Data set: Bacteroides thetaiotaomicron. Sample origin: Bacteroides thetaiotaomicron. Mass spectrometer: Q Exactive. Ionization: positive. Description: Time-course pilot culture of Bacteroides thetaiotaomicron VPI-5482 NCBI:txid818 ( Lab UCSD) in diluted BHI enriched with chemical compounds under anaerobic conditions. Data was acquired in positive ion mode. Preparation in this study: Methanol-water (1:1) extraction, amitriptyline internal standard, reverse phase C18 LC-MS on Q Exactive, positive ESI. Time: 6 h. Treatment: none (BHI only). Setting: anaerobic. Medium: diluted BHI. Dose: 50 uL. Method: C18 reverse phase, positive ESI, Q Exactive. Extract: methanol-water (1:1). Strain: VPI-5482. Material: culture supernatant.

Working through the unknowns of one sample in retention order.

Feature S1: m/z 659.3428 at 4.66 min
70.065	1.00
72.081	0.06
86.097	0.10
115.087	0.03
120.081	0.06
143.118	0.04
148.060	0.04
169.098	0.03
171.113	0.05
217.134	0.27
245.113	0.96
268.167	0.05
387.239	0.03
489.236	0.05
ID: [M+H]+ of C32H46N6O9; probably CC(NC(=O)C(N)C(C)C)C(=O)N1CCCC1C(=O)NC(Cc1ccccc1)C(=O)N1CCCC1C(=O)NC(CCC(=O)O)C(=O)O or a near isomer. Likely class: Carboxylic acids and derivatives.
Chance of each structure for C32H46N6O9 [M+H]+: 73% CC(NC(=O)C(N)C(C)C)C(=O)N1CCCC1C(=O)NC(Cc1ccccc1)C(=O)N1CCCC1C(=O)NC(CCC(=O)O)C(=O)O | 27% something else
Peak formulas, by exact mass: m/z 489.236 C24H33N4O7+ (loss of C8H14N2O2) | m/z 268.167 C13H22N3O3+ | m/z 245.113 C10H17N2O5+ | m/z 217.134 C13H17N2O+ | m/z 171.113 C8H15N2O2+ | m/z 148.060 C5H10NO4+ | m/z 143.118 C7H15N2O+ | m/z 120.081 C8H10N+ | m/z 86.097 C5H12N+ | m/z 72.081 C4H10N+ | m/z 70.065 C4H8N+

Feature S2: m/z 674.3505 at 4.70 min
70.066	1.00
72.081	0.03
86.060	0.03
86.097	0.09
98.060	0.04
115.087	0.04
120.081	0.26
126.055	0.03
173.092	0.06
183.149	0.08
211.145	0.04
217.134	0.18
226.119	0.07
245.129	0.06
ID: Tentatively CC(C)C(NC(=O)C(CO)NC(=O)C(CCC(N)=O)NC(=O)C1CCCN1C(=O)C1CCCN1C(=O)C(N)Cc1ccccc1)C(=O)O or a related isomer (C32H47N7O9, [M+H]+). Likely class: Polypeptides.
Chance of each structure for C32H47N7O9 [M+H]+: 68% CC(C)C(NC(=O)C(CO)NC(=O)C(CCC(N)=O)NC(=O)C1CCCN1C(=O)C1CCCN1C(=O)C(N)Cc1ccccc1)C(=O)O | 32% something else
Peak formulas, by exact mass: m/z 245.129 C14H17N2O2+ | m/z 226.119 C10H16N3O3+ | m/z 217.134 C13H17N2O+ | m/z 211.145 C11H19N2O2+ | m/z 183.149 C10H19N2O+ | m/z 173.092 C7H13N2O3+ | m/z 120.081 C8H10N+ | m/z 115.087 C5H11N2O+ | m/z 86.097 C5H12N+ | m/z 70.066 C4H8N+

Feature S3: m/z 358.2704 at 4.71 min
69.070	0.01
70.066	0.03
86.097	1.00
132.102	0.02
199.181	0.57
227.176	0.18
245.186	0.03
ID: Likely formula C18H35N3O4 ([M+H]+, ion C18H36N3O4+).
Chance of each structure for C18H35N3O4 [M+H]+: 15% Leu-leu-leu, CC(C)CC(N)C(=O)NC(CC(C)C)C(=O)NC(CC(C)C)C(=O)O | 4% Ile-Ile-Ile, CCC(C)C(N)C(=O)NC(C(=O)NC(C(=O)O)C(C)CC)C(C)CC | 81% something else
Peak formulas, by exact mass: m/z 227.176 C12H23N2O2+ (loss of C6H13NO2) | m/z 199.181 C11H23N2O+ (loss of C7H13NO3) | m/z 86.097 C5H12N+

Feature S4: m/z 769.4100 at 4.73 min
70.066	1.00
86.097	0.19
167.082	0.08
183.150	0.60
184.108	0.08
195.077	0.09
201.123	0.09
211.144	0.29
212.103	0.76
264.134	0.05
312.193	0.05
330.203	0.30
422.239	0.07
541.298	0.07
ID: Likely formula C34H56N8O12 ([M+H]+, ion C34H57N8O12+).
Peak formulas, by exact mass: m/z 264.134 C13H18N3O3+ | m/z 212.103 C9H14N3O3+ | m/z 211.144 C11H19N2O2+ | m/z 201.123 C9H17N2O3+ | m/z 195.077 C9H11N2O3+ | m/z 184.108 C8H14N3O2+ | m/z 183.150 C10H19N2O+ | m/z 167.082 C8H11N2O2+ | m/z 86.097 C5H12N+ | m/z 70.066 C4H8N+

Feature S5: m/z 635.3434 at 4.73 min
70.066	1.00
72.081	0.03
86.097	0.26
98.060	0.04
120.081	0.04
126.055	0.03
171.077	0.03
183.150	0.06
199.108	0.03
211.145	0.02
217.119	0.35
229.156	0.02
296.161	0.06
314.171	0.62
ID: Best ion formula, uncertain: C30H47N6O9+.
Peak formulas, by exact mass: m/z 314.171 C14H24N3O5+ | m/z 296.161 C14H22N3O4+ | m/z 217.119 C9H17N2O4+ | m/z 183.150 C10H19N2O+ | m/z 86.097 C5H12N+ | m/z 70.066 C4H8N+

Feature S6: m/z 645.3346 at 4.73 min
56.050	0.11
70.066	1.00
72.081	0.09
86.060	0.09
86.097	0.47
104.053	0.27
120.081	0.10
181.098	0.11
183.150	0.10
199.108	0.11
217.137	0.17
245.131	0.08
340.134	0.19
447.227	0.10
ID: Low-mass fragments fit 120.081 C8H10N+, 86.097 C5H12N+, 86.060 C4H8NO+, 72.081 C4H10N+, 70.066 C4H8N+. Possible markers: 86.097 (leucine or isoleucine immonium), 70.066 (proline immonium).

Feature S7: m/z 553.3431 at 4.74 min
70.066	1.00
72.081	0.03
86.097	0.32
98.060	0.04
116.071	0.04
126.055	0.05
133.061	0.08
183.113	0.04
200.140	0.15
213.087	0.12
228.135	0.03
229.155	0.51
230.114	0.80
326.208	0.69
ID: Low-mass fragments fit 126.055 C6H8NO2+, 86.097 C5H12N+, 70.066 C4H8N+. Possible markers: 86.097 (leucine or isoleucine immonium), 70.066 (proline immonium). Formula candidates: C28H49N4O5S+, score 0.21.

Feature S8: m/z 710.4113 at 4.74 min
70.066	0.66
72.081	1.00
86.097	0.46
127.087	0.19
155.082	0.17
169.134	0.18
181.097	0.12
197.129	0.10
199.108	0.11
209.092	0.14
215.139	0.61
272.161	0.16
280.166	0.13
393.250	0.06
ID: [M+H]+ of C33H55N7O10; probably CC(C)CC(NC(=O)C(NC(=O)C1CCCN1C(=O)C(N)CCC(=O)O)C(C)C)C(=O)NCC(=O)N1CCCC1C(=O)NC(C(=O)O)C(C)C or a near isomer.
Chance of each structure for C33H55N7O10 [M+H]+: 74% CC(C)CC(NC(=O)C(NC(=O)C1CCCN1C(=O)C(N)CCC(=O)O)C(C)C)C(=O)NCC(=O)N1CCCC1C(=O)NC(C(=O)O)C(C)C | 26% something else
Peak formulas, by exact mass: m/z 280.166 C14H22N3O3+ | m/z 272.161 C12H22N3O4+ | m/z 215.139 C10H19N2O3+ | m/z 209.092 C10H13N2O3+ | m/z 199.108 C9H15N2O3+ | m/z 197.129 C10H17N2O2+ | m/z 181.097 C9H13N2O2+ | m/z 169.134 C9H17N2O+ | m/z 155.082 C7H11N2O2+ | m/z 127.087 C6H11N2O+ | m/z 86.097 C5H12N+ | m/z 72.081 C4H10N+ | m/z 70.066 C4H8N+

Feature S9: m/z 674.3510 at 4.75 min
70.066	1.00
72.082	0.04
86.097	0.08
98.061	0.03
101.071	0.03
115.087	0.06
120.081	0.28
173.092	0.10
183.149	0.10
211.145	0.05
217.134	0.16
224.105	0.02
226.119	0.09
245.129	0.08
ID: Tentatively CC(C)C(NC(=O)C(CO)NC(=O)C(CCC(N)=O)NC(=O)C1CCCN1C(=O)C1CCCN1C(=O)C(N)Cc1ccccc1)C(=O)O or a related isomer (C32H47N7O9, [M+H]+). Likely class: Polypeptides.
Chance of each structure for C32H47N7O9 [M+H]+: 68% CC(C)C(NC(=O)C(CO)NC(=O)C(CCC(N)=O)NC(=O)C1CCCN1C(=O)C1CCCN1C(=O)C(N)Cc1ccccc1)C(=O)O | 32% something else
Peak formulas, by exact mass: m/z 245.129 C14H17N2O2+ | m/z 226.119 C10H16N3O3+ | m/z 217.134 C13H17N2O+ | m/z 211.145 C11H19N2O2+ | m/z 183.149 C10H19N2O+ | m/z 173.092 C7H13N2O3+ | m/z 120.081 C8H10N+ | m/z 115.087 C5H11N2O+ | m/z 86.097 C5H12N+ | m/z 72.082 C4H10N+ | m/z 70.066 C4H8N+

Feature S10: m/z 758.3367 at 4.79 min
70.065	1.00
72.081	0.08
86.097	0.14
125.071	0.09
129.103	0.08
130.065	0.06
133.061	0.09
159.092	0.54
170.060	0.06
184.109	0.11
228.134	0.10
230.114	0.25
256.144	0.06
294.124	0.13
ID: Best ion formula, uncertain: C35H48N7O12+. This ion alone may not settle the call.
Peak formulas, by exact mass: m/z 294.124 C17H16N3O2+ | m/z 256.144 C15H18N3O+ | m/z 230.114 C9H16N3O4+ | m/z 228.134 C10H18N3O3+ | m/z 184.109 C8H14N3O2+ | m/z 170.060 C11H8NO+ | m/z 159.092 C10H11N2+ | m/z 133.061 C4H9N2O3+ | m/z 130.065 C9H8N+ | m/z 129.103 C6H13N2O+ | m/z 125.071 C6H9N2O+ | m/z 86.097 C5H12N+ | m/z 72.081 C4H10N+ | m/z 70.065 C4H8N+

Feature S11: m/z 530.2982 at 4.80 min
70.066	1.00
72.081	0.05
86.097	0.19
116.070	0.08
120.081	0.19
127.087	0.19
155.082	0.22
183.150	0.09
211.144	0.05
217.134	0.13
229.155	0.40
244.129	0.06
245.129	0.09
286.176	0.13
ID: Tentatively CCC(C)C(NC(=O)C1CCCN1C(=O)CNC(=O)C1CCCN1C(=O)C(N)Cc1ccccc1)C(=O)O or a related isomer (C27H39N5O6, [M+H]+). Likely class: Polypeptides.
Chance of each structure for C27H39N5O6 [M+H]+: 40% CCC(C)C(NC(=O)C1CCCN1C(=O)CNC(=O)C1CCCN1C(=O)C(N)Cc1ccccc1)C(=O)O | 4% CC(C)CC(NC(=O)C1CCCN1C(=O)CNC(=O)C1CCCN1C(=O)C(N)Cc1ccccc1)C(=O)O (in silico) | 56% something else
Peak formulas, by exact mass: m/z 286.176 C13H24N3O4+ | m/z 245.129 C14H17N2O2+ | m/z 244.129 C10H18N3O4+ | m/z 229.155 C11H21N2O3+ | m/z 217.134 C13H17N2O+ | m/z 211.144 C11H19N2O2+ | m/z 183.150 C10H19N2O+ | m/z 155.082 C7H11N2O2+ | m/z 127.087 C6H11N2O+ | m/z 120.081 C8H10N+ | m/z 116.070 C5H10NO2+ | m/z 86.097 C5H12N+ | m/z 72.081 C4H10N+ | m/z 70.066 C4H8N+

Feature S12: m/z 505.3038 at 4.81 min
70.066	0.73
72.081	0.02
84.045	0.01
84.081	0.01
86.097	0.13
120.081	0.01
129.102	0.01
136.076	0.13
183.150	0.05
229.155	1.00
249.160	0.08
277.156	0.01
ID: Tentatively CCC(C)C(NC(=O)C1CCCN1C(=O)C(NC(=O)C(N)Cc1ccc(O)cc1)C(C)CC)C(=O)O or a related isomer (C26H40N4O6, [M+H]+).
Peak formulas, by exact mass: m/z 249.160 C14H21N2O2+ | m/z 229.155 C11H21N2O3+ | m/z 183.150 C10H19N2O+ | m/z 136.076 C8H10NO+ | m/z 86.097 C5H12N+ | m/z 70.066 C4H8N+

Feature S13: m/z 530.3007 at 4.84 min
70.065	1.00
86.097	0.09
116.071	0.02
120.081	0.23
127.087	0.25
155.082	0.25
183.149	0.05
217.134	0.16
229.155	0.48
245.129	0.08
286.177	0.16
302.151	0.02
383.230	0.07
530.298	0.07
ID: Tentatively CCC(C)C(NC(=O)C1CCCN1C(=O)CNC(=O)C1CCCN1C(=O)C(N)Cc1ccccc1)C(=O)O or a related isomer (C27H39N5O6, [M+H]+). Likely class: Polypeptides.
Chance of each structure for C27H39N5O6 [M+H]+: 40% CCC(C)C(NC(=O)C1CCCN1C(=O)CNC(=O)C1CCCN1C(=O)C(N)Cc1ccccc1)C(=O)O | 4% CC(C)CC(NC(=O)C1CCCN1C(=O)CNC(=O)C1CCCN1C(=O)C(N)Cc1ccccc1)C(=O)O (in silico) | 56% something else
Peak formulas, by exact mass: m/z 530.298 C27H40N5O6+ precursor | m/z 383.230 C18H31N4O5+ (loss of C9H9NO) | m/z 286.177 C13H24N3O4+ | m/z 245.129 C14H17N2O2+ | m/z 229.155 C11H21N2O3+ | m/z 217.134 C13H17N2O+ | m/z 183.149 C10H19N2O+ | m/z 155.082 C7H11N2O2+ | m/z 127.087 C6H11N2O+ | m/z 120.081 C8H10N+ | m/z 86.097 C5H12N+ | m/z 70.065 C4H8N+

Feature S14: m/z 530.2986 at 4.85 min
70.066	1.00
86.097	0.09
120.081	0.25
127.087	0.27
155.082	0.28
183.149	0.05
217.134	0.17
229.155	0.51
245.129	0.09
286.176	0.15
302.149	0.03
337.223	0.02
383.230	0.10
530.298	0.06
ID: Tentatively CCC(C)C(NC(=O)C1CCCN1C(=O)CNC(=O)C1CCCN1C(=O)C(N)Cc1ccccc1)C(=O)O or a related isomer (C27H39N5O6, [M+H]+). Likely class: Polypeptides.
Chance of each structure for C27H39N5O6 [M+H]+: 40% CCC(C)C(NC(=O)C1CCCN1C(=O)CNC(=O)C1CCCN1C(=O)C(N)Cc1ccccc1)C(=O)O | 4% CC(C)CC(NC(=O)C1CCCN1C(=O)CNC(=O)C1CCCN1C(=O)C(N)Cc1ccccc1)C(=O)O (in silico) | 56% something else
Peak formulas, by exact mass: m/z 530.298 C27H40N5O6+ precursor | m/z 383.230 C18H31N4O5+ (loss of C9H9NO) | m/z 286.176 C13H24N3O4+ | m/z 245.129 C14H17N2O2+ | m/z 229.155 C11H21N2O3+ | m/z 217.134 C13H17N2O+ | m/z 183.149 C10H19N2O+ | m/z 155.082 C7H11N2O2+ | m/z 127.087 C6H11N2O+ | m/z 120.081 C8H10N+ | m/z 86.097 C5H12N+ | m/z 70.066 C4H8N+

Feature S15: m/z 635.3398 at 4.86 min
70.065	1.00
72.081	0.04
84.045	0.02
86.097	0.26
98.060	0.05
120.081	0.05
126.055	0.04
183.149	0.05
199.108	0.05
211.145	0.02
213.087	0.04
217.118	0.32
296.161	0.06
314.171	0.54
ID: Best ion formula, uncertain: C30H47N6O9+.
Peak formulas, by exact mass: m/z 314.171 C14H24N3O5+ | m/z 296.161 C14H22N3O4+ | m/z 217.118 C9H17N2O4+ | m/z 199.108 C9H15N2O3+ | m/z 183.149 C10H19N2O+ | m/z 120.081 C8H10N+ | m/z 98.060 C5H8NO+ | m/z 86.097 C5H12N+ | m/z 70.065 C4H8N+
